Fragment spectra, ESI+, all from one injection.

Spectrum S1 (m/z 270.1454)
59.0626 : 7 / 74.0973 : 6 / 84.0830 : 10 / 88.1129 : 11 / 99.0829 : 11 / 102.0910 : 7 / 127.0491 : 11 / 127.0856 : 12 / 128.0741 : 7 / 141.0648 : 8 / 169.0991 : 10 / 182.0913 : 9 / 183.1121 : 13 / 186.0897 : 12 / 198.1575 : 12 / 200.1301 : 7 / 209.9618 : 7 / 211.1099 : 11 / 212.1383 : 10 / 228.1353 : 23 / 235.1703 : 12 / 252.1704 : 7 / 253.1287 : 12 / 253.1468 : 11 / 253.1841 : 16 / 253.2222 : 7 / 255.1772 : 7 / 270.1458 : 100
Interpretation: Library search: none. No formula scored well. Neutral losses: C2H2O to 228.1353. Low-mass fragments fit 88.1129 C5H14N+, 74.0973 C4H12N+. Eluted at 18.3 min.

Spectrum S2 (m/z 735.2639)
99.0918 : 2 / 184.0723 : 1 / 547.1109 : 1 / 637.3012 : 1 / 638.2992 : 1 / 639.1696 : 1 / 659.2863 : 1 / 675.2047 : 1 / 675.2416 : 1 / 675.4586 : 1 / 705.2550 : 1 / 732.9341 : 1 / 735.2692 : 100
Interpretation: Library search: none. No formula scored well. Neutral losses: CH2O to 705.2550, C2H4O2 to 675.2416. Low-mass fragments fit 99.0918 C5H11N2+. Eluted at 2.6 min.

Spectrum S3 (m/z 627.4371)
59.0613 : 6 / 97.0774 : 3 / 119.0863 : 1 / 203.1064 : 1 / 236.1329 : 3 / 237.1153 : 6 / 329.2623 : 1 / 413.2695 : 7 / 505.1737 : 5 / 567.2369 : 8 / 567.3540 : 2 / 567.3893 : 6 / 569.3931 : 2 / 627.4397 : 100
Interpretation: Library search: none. No formula scored well. Low-mass fragments fit 119.0863 C9H11+, 59.0613 C2H7N2+. Eluted at 3.5 min.

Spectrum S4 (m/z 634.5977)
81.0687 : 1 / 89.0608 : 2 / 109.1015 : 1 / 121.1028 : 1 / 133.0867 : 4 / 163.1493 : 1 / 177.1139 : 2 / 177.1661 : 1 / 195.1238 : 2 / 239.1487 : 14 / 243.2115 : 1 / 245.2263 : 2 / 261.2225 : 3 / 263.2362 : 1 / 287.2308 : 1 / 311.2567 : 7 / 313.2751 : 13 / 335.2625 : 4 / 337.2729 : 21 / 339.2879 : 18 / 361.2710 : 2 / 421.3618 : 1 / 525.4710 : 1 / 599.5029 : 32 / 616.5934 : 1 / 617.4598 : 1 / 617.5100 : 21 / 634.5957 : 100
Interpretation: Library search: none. No formula scored well. Low-mass fragments fit 133.0867 C6H13O3+, 89.0608 C4H9O2+. Eluted at 7.4 min.

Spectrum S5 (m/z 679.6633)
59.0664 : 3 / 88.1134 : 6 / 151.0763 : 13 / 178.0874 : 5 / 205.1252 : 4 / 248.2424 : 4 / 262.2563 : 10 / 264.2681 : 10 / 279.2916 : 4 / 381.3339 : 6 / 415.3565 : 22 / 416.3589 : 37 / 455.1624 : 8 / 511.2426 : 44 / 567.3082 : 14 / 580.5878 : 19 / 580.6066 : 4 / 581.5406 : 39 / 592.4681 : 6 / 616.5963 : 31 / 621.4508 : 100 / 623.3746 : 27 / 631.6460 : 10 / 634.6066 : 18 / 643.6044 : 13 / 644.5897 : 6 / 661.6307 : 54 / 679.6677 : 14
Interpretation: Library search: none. No formula scored well. Neutral losses: C2H7N to 634.6066. Low-mass fragments fit 151.0763 C9H11O2+. Eluted at 8.4 min.

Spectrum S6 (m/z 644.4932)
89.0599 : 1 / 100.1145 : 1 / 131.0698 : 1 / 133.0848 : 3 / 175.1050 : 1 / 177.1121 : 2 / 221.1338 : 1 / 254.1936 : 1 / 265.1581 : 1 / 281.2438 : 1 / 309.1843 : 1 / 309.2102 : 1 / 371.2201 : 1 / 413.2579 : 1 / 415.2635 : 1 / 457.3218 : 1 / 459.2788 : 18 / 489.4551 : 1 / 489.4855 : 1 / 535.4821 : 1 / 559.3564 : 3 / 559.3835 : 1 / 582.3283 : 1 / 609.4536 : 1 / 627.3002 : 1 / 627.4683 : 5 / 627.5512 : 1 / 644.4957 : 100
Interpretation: Best ion formula, uncertain: C32H70NO11+. This spectrum alone may not be enough to confirm it. (p = 0.62). Eluted at 3.8 min.
Fragment ions: m/z 644.4957 C32H70NO11+ precursor; m/z 627.4683 C32H67O11+ (loss of NH3); m/z 459.2788 C20H43O11+; m/z 309.1843 C21H25O2+; m/z 265.1581 C19H21O+; m/z 221.1338 C17H17+; m/z 177.1121 C8H17O4+; m/z 89.0599 C4H9O2+
Possible structures for C32H66O11 [M+NH4]+ (probability): CCCCCCCCCCCCOCCOCCOCCOCCOCCOCCOCCOCCOCCOCCO (19%); none of these (81%)

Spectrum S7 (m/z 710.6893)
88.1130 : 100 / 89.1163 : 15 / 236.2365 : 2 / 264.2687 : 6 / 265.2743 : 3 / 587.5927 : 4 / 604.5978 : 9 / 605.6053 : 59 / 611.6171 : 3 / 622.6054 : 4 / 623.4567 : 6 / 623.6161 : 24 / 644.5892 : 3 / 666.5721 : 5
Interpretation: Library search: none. Tentative formulas, best first: C47H88N3O+ (score 0.13, explains 70%). Low-mass fragments fit 88.1130 C5H14N+. Eluted at 8.4 min.

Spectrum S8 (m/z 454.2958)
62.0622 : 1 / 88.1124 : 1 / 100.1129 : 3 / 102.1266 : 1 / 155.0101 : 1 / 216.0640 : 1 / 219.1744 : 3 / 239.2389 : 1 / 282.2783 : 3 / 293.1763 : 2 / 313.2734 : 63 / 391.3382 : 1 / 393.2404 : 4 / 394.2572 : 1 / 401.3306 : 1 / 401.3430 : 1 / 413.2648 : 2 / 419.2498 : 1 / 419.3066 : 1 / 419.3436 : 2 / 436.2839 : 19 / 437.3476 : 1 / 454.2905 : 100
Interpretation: Tentatively the lipid LPE 16:0 (C21H44NO7P, [M+H]+). (p = 0.59). Eluted at 1.6 min.
Fragment ions: m/z 454.2905 C21H45NO7P+ precursor; m/z 436.2839 C21H43NO6P+ (loss of H2O); m/z 393.2404 C19H38O6P+ (loss of C2H7NO); m/z 313.2734 C19H37O3+; m/z 282.2783 C18H36NO+; m/z 219.1744 C15H23O+; m/z 100.1129 C6H14N+

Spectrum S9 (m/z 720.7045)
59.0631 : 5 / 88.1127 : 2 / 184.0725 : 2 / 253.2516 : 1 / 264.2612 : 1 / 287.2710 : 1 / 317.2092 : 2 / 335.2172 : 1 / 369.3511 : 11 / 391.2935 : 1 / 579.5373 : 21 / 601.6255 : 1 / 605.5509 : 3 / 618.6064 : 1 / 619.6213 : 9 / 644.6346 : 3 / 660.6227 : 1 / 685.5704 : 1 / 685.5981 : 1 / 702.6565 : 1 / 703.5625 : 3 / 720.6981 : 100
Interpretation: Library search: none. Tentative formulas, best first: C50H90NO+ (score 0.30, explains 56%). Low-mass fragments fit 88.1127 C5H14N+. Eluted at 8.6 min.

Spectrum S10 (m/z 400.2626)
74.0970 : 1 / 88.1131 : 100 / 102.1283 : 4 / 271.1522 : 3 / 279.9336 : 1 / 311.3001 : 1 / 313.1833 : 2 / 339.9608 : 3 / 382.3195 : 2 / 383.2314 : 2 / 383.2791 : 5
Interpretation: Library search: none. Tentative formulas, best first: C28H34NO+ (score 0.88, explains 58%). If right, neutral C28H33NO, [M+H]+. Low-mass fragments fit 88.1131 C5H14N+. Eluted at 12.1 min.

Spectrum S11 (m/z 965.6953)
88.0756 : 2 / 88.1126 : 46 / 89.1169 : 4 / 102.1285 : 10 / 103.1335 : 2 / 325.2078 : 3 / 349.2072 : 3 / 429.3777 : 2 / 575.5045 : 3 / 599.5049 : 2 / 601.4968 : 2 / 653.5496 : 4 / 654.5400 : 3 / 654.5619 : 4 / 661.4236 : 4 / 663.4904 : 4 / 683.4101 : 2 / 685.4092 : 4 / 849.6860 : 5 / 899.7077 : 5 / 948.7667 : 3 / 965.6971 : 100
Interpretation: Ion formula C61H98KO6+; adduct and structure open. Another ion of the same compound would help confirm this. Eluted at 9.9 min.

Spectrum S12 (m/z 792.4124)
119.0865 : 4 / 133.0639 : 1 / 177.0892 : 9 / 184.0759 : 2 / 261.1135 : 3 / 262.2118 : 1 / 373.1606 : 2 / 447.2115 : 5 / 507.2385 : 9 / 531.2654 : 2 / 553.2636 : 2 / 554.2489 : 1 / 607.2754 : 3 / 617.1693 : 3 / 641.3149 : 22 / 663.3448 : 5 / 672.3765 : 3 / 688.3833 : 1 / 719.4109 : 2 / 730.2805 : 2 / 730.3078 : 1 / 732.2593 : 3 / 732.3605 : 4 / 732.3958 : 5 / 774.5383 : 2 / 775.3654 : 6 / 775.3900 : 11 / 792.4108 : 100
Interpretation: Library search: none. No formula scored well. Neutral losses: NH3 to 775.3900, C2H4O2 to 732.3958. Low-mass fragments fit 119.0865 C9H11+. Eluted at 2.8 min.

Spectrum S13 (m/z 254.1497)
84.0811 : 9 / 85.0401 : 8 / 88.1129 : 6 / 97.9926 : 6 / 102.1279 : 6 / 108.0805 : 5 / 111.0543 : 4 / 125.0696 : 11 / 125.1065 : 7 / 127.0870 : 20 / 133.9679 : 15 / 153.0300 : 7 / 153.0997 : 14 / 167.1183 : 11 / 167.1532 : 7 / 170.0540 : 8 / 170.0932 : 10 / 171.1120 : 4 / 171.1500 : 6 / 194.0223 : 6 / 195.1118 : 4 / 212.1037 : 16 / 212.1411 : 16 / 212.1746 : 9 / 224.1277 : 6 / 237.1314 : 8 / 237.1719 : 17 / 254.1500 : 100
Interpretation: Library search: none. No formula scored well. Neutral losses: C3H6 to 212.1037, C5H7NO3 to 125.1065. Low-mass fragments fit 171.1500 C9H19N2O+, 127.0870 C6H11N2O+, 108.0805 C7H10N+, 102.1279 C6H16N+, 88.1129 C5H14N+, 85.0401 C3H5N2O+, 84.0811 C5H10N+. Commonly read as 84.0811 (lysine or pipecolate immonium), though other structures fit. Eluted at 13.2 min.

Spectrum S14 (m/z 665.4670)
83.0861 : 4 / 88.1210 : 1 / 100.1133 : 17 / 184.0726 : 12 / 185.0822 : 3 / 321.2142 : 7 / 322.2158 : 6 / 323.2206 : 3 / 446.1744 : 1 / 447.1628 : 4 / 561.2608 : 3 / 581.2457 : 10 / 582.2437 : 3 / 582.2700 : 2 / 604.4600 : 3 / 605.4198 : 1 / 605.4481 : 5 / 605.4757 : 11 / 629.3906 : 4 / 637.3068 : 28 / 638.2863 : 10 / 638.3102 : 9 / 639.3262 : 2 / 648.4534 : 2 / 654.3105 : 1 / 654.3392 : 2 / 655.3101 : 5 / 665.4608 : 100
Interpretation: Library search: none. No formula scored well. Neutral losses: C2H4O2 to 605.4481. Low-mass fragments fit 83.0861 C6H11+. Eluted at 2.6 min.

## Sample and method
Source: Homo sapiens
Study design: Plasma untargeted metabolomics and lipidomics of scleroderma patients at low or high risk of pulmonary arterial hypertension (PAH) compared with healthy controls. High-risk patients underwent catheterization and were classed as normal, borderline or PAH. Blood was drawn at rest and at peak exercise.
This injection: treatment: rest; method: reversed-phase LC-MS, positive mode, QTOF; material: plasma; clinical group: scleroderma, high risk, borderline pulmonary pressures
Title: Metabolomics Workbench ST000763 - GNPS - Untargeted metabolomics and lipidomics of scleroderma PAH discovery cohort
